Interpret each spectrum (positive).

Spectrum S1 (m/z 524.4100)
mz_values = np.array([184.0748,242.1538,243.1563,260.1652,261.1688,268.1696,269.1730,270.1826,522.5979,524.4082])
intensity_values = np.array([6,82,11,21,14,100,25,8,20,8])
annotation = ["C12H10NO+","C16H20NO+","","C16H22NO2+","","C18H22NO+","","","","C34H54NO3+ precursor"]
C34H54NO3+; most likely C34H53NO3 as [M+H]+. No structure assigned. This scan alone may not settle the call. (p = 0.86). Observed at 617 s.

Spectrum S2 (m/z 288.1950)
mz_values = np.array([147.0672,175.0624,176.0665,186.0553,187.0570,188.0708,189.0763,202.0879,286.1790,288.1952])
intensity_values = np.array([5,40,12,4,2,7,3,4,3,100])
annotation = ["C9H9NO+•","C10H9NO2+•","","","","C11H10NO2+","","","","C18H26NO2+ precursor"]
Ion formula C18H26NO2+; adduct and structure open. Class: Quinolines and derivatives. This scan alone may not settle the call. (p = 0.98). Observed at 618 s.

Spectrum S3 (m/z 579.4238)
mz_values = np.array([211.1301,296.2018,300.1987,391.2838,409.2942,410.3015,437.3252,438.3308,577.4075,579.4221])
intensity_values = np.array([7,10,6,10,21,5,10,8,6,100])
Ion formula probably C34H59O7+. Observed at 618 s.

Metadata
Species: Pseudomonas aeruginosa
Instrument: impact
Preparation in this study: Cultures disrupted, extracted with 1:1 ethyl acetate/methanol, dried, resuspended in methanol with glycocholic acid; Bruker Maxis II qTOF, C18 column, 9 min water-acetonitrile gradient, positive ESI data-dependent MS/MS.
Time: 72 h
Strain: PAO1
Porcine gastric mucin % w/v: 0.5
Medium: Romling artificial sputum medium
Setting: static 24-well plate, 37 C
Dataset: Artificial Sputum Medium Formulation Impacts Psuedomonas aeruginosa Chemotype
Keywords: artificial sputum medium, ASM, Biofilm
Repository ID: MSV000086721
